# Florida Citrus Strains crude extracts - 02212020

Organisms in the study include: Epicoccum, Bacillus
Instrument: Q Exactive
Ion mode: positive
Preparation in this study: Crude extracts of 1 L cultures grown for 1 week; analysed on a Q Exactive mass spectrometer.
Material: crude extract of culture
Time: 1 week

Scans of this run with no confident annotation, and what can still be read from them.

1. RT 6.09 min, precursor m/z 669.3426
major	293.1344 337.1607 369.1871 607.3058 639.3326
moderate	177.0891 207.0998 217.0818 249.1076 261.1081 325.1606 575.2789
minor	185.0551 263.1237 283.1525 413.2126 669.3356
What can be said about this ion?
Tentative composition C24H46N12NaO9+.
Possible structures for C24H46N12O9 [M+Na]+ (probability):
- COCN(COC)c1nc(NCOCNc2nc(N(COC)COC)nc(N(COC)COC)n2)nc(N(COC)COC)n1 18%
- something else 82%
Fragment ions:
- 217.0818 C7H10N6NaO+
- 261.1081 C9H14N6NaO2+
- 607.3058 C22H40N12NaO7+ (C2H6O2 lost)
- 639.3326 C23H44N12NaO8+ (CH2O lost)
- 669.3356 C24H46N12NaO9+ precursor

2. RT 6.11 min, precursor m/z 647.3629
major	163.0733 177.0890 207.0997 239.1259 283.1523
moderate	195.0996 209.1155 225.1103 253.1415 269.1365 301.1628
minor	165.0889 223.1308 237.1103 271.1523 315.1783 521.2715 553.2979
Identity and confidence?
Tentative composition C24H47N12O9+.
Possible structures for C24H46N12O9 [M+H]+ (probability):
- COCN(COC)c1nc(NCOCNc2nc(N(COC)COC)nc(N(COC)COC)n2)nc(N(COC)COC)n1 33%
- something else 67%
Fragment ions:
- 163.0733 C6H7N6+
- 177.0890 C7H9N6+
- 195.0996 C7H11N6O+
- 207.0997 C8H11N6O+
- 209.1155 C8H13N6O+
- 225.1103 C8H13N6O2+
- 521.2715 C19H37N8O9+

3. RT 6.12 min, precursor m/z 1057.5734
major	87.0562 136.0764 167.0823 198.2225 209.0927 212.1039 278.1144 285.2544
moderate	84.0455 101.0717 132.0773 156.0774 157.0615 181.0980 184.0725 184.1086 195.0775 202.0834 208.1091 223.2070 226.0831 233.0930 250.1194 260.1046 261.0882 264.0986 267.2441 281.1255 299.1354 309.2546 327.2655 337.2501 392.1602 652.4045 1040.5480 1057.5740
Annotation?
Tentatively C-15 iturin A, CCC(C)CCCCCCCCC1CC(=O)NC(CC(N)=O)C(=O)NC(Cc2ccc(O)cc2)C(=O)NC(CC(N)=O)C(=O)NC(CCC(N)=O)C(=O)N2CCCC2C(=O)NC(CC(N)=O)C(=O)NC(CO)C(=O)N1 or a related isomer (C49H76N12O14, [M+H]+).
Possible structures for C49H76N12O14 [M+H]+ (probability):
- Iturin A-4, CC(C)CCCCCCCCCC1CC(O)=NC(CC(N)=O)C(O)=NC(Cc2ccc(O)cc2)C(O)=NC(CC(N)=O)C(O)=NC(CCC(N)=O)C(=O)N2CCCC2C(O)=NC(CC(N)=O)C(O)=NC(CO)C(O)=N1 16%
- C-15 iturin A, CCC(C)CCCCCCCCC1CC(=O)NC(CC(N)=O)C(=O)NC(Cc2ccc(O)cc2)C(=O)NC(CC(N)=O)C(=O)NC(CCC(N)=O)C(=O)N2CCCC2C(=O)NC(CC(N)=O)C(=O)NC(CO)C(=O)N1 6%
- something else 78%
Fragment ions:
- 84.0455 C4H6NO+
- 87.0562 C3H7N2O+
- 101.0717 C4H9N2O+
- 132.0773 C4H10N3O2+
- 136.0764 C8H10NO+
- 156.0774 C6H10N3O2+
- 157.0615 C6H9N2O3+
- 167.0823 C8H11N2O2+
- 181.0980 C9H13N2O2+
- 184.0725 C7H10N3O3+
- 184.1086 C8H14N3O2+
- 195.0775 C9H11N2O3+
- 198.2225 C13H28N+
- 202.0834 C7H12N3O4+
- 208.1091 C10H14N3O2+
- 209.0927 C10H13N2O3+
- 212.1039 C9H14N3O3+
- 223.2070 C15H27O+
- 226.0831 C9H12N3O4+
- 233.0930 C12H13N2O3+
- 250.1194 C12H16N3O3+
- 260.1046 C13H14N3O3+
- 261.0882 C13H13N2O4+
- 264.0986 C12H14N3O4+
- 267.2441 C16H31N2O+
- 278.1144 C13H16N3O4+
- 285.2544 C16H33N2O2+
- 309.2546 C18H33N2O2+
- 327.2655 C18H35N2O3+
- 337.2501 C19H33N2O3+
- 392.1602 C18H18N9O2+
- 1040.5480 C49H74N11O14+ (NH3 lost)
- 1057.5740 C49H77N12O14+ precursor

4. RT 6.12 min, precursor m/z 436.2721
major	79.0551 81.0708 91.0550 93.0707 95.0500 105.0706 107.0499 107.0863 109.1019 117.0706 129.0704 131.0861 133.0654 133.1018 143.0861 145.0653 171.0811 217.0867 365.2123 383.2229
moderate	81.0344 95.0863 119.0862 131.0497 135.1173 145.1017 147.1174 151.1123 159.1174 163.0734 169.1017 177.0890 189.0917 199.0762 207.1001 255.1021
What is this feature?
Tentatively Bamemacrolactin E, CC1CCCC=CC=CC(O)CC(O)C(O)C=CC=CC(O)CC=CC=CC(=O)O1 or a related isomer (C24H34O6, [M+NH4]+).
Fragment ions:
- 79.0551 C6H7+
- 81.0344 C5H5O+
- 81.0708 C6H9+
- 91.0550 C7H7+
- 93.0707 C7H9+
- 95.0500 C6H7O+
- 95.0863 C7H11+
- 105.0706 C8H9+
- 107.0499 C7H7O+
- 107.0863 C8H11+
- 109.1019 C8H13+
- 117.0706 C9H9+
- 119.0862 C9H11+
- 129.0704 C10H9+
- 131.0497 C9H7O+
- 131.0861 C10H11+
- 133.0654 C9H9O+
- 133.1018 C10H13+
- 135.1173 C10H15+
- 143.0861 C11H11+
- 145.0653 C10H9O+
- 145.1017 C11H13+
- 147.1174 C11H15+
- 151.1123 C10H15O+
- 159.1174 C12H15+
- 169.1017 C13H13+
- 171.0811 C12H11O+
- 189.0917 C12H13O2+
- 199.0762 C13H11O2+
- 217.0867 C13H13O3+
- 365.2123 C24H29O3+ (H9NO3 lost)
- 383.2229 C24H31O4+ (2 H2O + NH3 lost)

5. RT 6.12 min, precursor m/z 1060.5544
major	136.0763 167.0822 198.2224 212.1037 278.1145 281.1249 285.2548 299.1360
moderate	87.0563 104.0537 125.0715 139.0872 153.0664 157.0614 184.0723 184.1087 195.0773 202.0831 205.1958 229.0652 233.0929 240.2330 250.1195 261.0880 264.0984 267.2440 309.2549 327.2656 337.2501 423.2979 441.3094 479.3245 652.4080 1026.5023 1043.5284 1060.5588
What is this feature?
Neutral losses: NH3 to 1043.5284. By mass alone: 167.0822 C8H11N2O2+, 157.0614 C6H9N2O3+, 153.0664 C7H9N2O2+, 139.0872 C7H11N2O+, 136.0763 C8H10NO+, 125.0715 C6H9N2O+, 87.0563 C3H7N2O+. Commonly read as 136.0763 (tyrosine immonium), though other structures fit.

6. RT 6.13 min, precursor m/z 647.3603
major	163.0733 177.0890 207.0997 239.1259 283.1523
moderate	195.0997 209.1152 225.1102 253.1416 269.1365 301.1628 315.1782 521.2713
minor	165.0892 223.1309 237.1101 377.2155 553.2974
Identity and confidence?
Tentative composition C24H47N12O9+.
Possible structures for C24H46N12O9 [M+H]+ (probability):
- COCN(COC)c1nc(NCOCNc2nc(N(COC)COC)nc(N(COC)COC)n2)nc(N(COC)COC)n1 33%
- something else 67%
Fragment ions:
- 163.0733 C6H7N6+
- 177.0890 C7H9N6+
- 195.0997 C7H11N6O+
- 207.0997 C8H11N6O+
- 209.1152 C8H13N6O+
- 225.1102 C8H13N6O2+
- 521.2713 C19H37N8O9+

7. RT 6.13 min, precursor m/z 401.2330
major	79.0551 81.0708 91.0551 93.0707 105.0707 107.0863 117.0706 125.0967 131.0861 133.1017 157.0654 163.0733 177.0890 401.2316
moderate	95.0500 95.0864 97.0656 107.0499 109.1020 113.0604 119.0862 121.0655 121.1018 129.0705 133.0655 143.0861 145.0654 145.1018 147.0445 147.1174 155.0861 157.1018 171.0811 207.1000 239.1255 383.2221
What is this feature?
Neutral losses: H2O to 383.2221. By mass alone: 157.1018 C12H13+, 155.0861 C12H11+, 147.1174 C11H15+, 145.1018 C11H13+, 143.0861 C11H11+, 133.1017 C10H13+, 131.0861 C10H11+, 129.0705 C10H9+, 125.0967 C8H13O+, 121.1018 C9H13+, 121.0655 C8H9O+, 119.0862 C9H11+, 117.0706 C9H9+, 113.0604 C6H9O2+, 109.1020 C8H13+, 107.0863 C8H11+, 107.0499 C7H7O+, 105.0707 C8H9+, 97.0656 C6H9O+, 95.0864 C7H11+, 95.0500 C6H7O+, 93.0707 C7H9+, 91.0551 C7H7+, 81.0708 C6H9+, 79.0551 C6H7+. Commonly read as 91.0551 (benzyl or tropylium), though other structures fit. Formula candidates: C22H34NaO5+ (score 0.09, explains 100%).

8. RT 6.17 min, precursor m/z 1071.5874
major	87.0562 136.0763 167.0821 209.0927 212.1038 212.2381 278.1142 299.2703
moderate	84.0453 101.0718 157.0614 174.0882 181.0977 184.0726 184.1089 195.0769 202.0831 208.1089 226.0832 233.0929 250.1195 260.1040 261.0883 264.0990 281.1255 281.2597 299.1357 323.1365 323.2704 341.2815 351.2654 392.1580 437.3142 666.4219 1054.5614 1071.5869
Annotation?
Ion C50H79N12O14+, likely [M+H]+ of C50H78N12O14; structure open.
Possible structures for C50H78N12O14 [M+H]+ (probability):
- Iturin A6, CC(C)CCCCCCCCCCC1CC(O)=NC(CC(N)=O)C(O)=NC(Cc2ccc(O)cc2)C(O)=NC(CC(N)=O)C(O)=NC(CCC(N)=O)C(=O)N2CCCC2C(O)=NC(CC(N)=O)C(O)=NC(CO)C(O)=N1 12%
- CCC(C)CCCCCCCCCC1CC(=O)NC(CC(N)=O)C(=O)NC(Cc2ccc(O)cc2)C(=O)NC(CC(N)=O)C(=O)NC(CCC(N)=O)C(=O)N2CCCC2C(=O)NC(CO)C(=O)NC(CC(N)=O)C(=O)N1 3%
- something else 85%
Fragment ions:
- 84.0453 C4H6NO+
- 87.0562 C3H7N2O+
- 101.0718 C4H9N2O+
- 136.0763 C8H10NO+
- 157.0614 C6H9N2O3+
- 167.0821 C8H11N2O2+
- 174.0882 C6H12N3O3+
- 181.0977 C9H13N2O2+
- 184.0726 C7H10N3O3+
- 184.1089 C8H14N3O2+
- 195.0769 C9H11N2O3+
- 202.0831 C7H12N3O4+
- 208.1089 C10H14N3O2+
- 209.0927 C10H13N2O3+
- 212.1038 C9H14N3O3+
- 212.2381 C14H30N+
- 226.0832 C9H12N3O4+
- 233.0929 C12H13N2O3+
- 250.1195 C12H16N3O3+
- 260.1040 C13H14N3O3+
- 261.0883 C13H13N2O4+
- 264.0990 C12H14N3O4+
- 278.1142 C13H16N3O4+
- 281.2597 C17H33N2O+
- 299.2703 C17H35N2O2+
- 323.2704 C19H35N2O2+
- 341.2815 C19H37N2O3+
- 351.2654 C20H35N2O3+
- 1054.5614 C50H76N11O14+ (NH3 lost)
- 1071.5869 C50H79N12O14+ precursor

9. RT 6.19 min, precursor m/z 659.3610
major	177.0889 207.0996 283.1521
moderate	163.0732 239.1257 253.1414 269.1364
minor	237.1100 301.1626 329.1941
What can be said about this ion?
Formula candidates: C35H56NaO8S+ (score 0.42, explains 100%).

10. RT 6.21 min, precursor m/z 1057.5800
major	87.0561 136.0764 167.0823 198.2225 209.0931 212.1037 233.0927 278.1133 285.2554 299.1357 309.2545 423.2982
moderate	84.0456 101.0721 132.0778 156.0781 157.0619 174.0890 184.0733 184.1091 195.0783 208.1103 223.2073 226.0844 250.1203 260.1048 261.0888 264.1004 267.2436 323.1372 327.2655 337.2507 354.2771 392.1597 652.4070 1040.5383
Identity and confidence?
By mass alone: 167.0823 C8H11N2O2+, 157.0619 C6H9N2O3+, 136.0764 C8H10NO+, 87.0561 C3H7N2O+. Commonly read as 136.0764 (tyrosine immonium), though other structures fit.

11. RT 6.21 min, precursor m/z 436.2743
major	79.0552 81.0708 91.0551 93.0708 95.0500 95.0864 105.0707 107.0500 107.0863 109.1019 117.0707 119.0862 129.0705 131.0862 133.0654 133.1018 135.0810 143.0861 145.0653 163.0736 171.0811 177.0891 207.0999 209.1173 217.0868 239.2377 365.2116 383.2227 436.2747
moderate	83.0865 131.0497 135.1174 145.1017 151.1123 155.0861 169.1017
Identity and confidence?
By mass alone: 169.1017 C13H13+, 155.0861 C12H11+, 151.1123 C10H15O+, 145.1017 C11H13+, 143.0861 C11H11+, 135.1174 C10H15+, 135.0810 C9H11O+, 133.1018 C10H13+, 131.0862 C10H11+, 129.0705 C10H9+, 119.0862 C9H11+, 117.0707 C9H9+, 109.1019 C8H13+, 107.0863 C8H11+, 107.0500 C7H7O+, 105.0707 C8H9+, 95.0864 C7H11+, 95.0500 C6H7O+, 93.0708 C7H9+, 91.0551 C7H7+, 83.0865 C6H11+, 81.0708 C6H9+, 79.0552 C6H7+. Commonly read as 91.0551 (benzyl or tropylium), though other structures fit.

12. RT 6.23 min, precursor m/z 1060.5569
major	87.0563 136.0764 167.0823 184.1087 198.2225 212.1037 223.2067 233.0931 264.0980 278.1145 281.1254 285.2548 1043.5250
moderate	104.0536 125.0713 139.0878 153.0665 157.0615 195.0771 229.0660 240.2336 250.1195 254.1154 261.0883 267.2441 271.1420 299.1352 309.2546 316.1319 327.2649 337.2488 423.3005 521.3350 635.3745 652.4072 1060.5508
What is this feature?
By mass alone: 167.0823 C8H11N2O2+, 157.0615 C6H9N2O3+, 153.0665 C7H9N2O2+, 139.0878 C7H11N2O+, 136.0764 C8H10NO+, 125.0713 C6H9N2O+, 87.0563 C3H7N2O+. Commonly read as 136.0764 (tyrosine immonium), though other structures fit.

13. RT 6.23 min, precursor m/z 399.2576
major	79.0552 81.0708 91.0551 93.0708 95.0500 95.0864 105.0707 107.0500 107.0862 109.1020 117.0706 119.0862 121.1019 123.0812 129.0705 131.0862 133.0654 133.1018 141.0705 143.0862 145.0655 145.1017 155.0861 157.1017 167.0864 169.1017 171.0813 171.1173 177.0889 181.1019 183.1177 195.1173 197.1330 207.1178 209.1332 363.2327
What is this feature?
By mass alone: 171.1173 C13H15+, 169.1017 C13H13+, 157.1017 C12H13+, 155.0861 C12H11+, 145.1017 C11H13+, 143.0862 C11H11+, 141.0705 C11H9+, 133.1018 C10H13+, 131.0862 C10H11+, 129.0705 C10H9+, 123.0812 C8H11O+, 121.1019 C9H13+, 119.0862 C9H11+, 117.0706 C9H9+, 109.1020 C8H13+, 107.0862 C8H11+, 107.0500 C7H7O+, 105.0707 C8H9+, 95.0864 C7H11+, 95.0500 C6H7O+, 93.0708 C7H9+, 91.0551 C7H7+, 81.0708 C6H9+, 79.0552 C6H7+. Commonly read as 91.0551 (benzyl or tropylium), though other structures fit. Formula candidates: C22H39O4S+ (score 0.45, explains 94%).

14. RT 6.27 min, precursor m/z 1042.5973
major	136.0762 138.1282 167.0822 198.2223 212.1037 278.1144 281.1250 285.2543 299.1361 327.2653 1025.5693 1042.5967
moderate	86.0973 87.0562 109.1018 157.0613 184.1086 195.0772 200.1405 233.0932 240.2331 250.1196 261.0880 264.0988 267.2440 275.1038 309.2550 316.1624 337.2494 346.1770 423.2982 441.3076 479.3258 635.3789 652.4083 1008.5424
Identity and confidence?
Neutral losses: NH3 to 1025.5693. By mass alone: 167.0822 C8H11N2O2+, 157.0613 C6H9N2O3+, 138.1282 C9H16N+, 136.0762 C8H10NO+, 109.1018 C8H13+, 87.0562 C3H7N2O+, 86.0973 C5H12N+. Commonly read as 136.0762 (tyrosine immonium), though other structures fit.

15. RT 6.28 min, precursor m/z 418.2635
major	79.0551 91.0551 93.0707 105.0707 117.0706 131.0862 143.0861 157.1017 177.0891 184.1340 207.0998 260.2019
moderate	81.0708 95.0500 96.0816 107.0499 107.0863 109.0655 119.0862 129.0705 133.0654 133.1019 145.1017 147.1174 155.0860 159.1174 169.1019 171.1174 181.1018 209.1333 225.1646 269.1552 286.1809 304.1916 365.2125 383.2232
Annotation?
By mass alone: 171.1174 C13H15+, 169.1019 C13H13+, 159.1174 C12H15+, 157.1017 C12H13+, 155.0860 C12H11+, 147.1174 C11H15+, 145.1017 C11H13+, 143.0861 C11H11+, 133.1019 C10H13+, 131.0862 C10H11+, 129.0705 C10H9+, 119.0862 C9H11+, 117.0706 C9H9+, 109.0655 C7H9O+, 107.0863 C8H11+, 107.0499 C7H7O+, 105.0707 C8H9+, 96.0816 C6H10N+, 95.0500 C6H7O+, 93.0707 C7H9+, 91.0551 C7H7+, 81.0708 C6H9+, 79.0551 C6H7+. Commonly read as 91.0551 (benzyl or tropylium), though other structures fit.

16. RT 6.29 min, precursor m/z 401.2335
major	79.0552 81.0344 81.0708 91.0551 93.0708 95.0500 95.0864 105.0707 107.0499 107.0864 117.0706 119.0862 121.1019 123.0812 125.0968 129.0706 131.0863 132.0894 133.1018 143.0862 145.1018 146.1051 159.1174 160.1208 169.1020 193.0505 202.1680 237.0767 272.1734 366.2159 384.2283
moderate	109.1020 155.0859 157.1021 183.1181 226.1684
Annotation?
Ion C24H33O5+, likely [M+H]+ of C24H32O5; structure open.
Possible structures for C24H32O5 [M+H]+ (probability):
- Marinobufagenin, CC12CCC(O)CC1(O)CCC1C2CCC2(C)C(c3ccc(=O)oc3)CC3OC312 14%
- Macrolactin E, CC1CCCC=CC=CC(=O)CC(O)CC=CC=CC(O)CC=CC=CC(=O)O1 3%
- something else 83%
Fragment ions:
- 79.0552 C6H7+
- 81.0344 C5H5O+
- 81.0708 C6H9+
- 91.0551 C7H7+
- 93.0708 C7H9+
- 95.0500 C6H7O+
- 95.0864 C7H11+
- 105.0707 C8H9+
- 107.0499 C7H7O+
- 107.0864 C8H11+
- 109.1020 C8H13+
- 117.0706 C9H9+
- 119.0862 C9H11+
- 121.1019 C9H13+
- 123.0812 C8H11O+
- 125.0968 C8H13O+
- 129.0706 C10H9+
- 131.0863 C10H11+
- 133.1018 C10H13+
- 143.0862 C11H11+
- 145.1018 C11H13+
- 155.0859 C12H11+
- 157.1021 C12H13+
- 159.1174 C12H15+
- 169.1020 C13H13+
- 183.1181 C14H15+
- 193.0505 C10H9O4+
- 237.0767 C12H13O5+
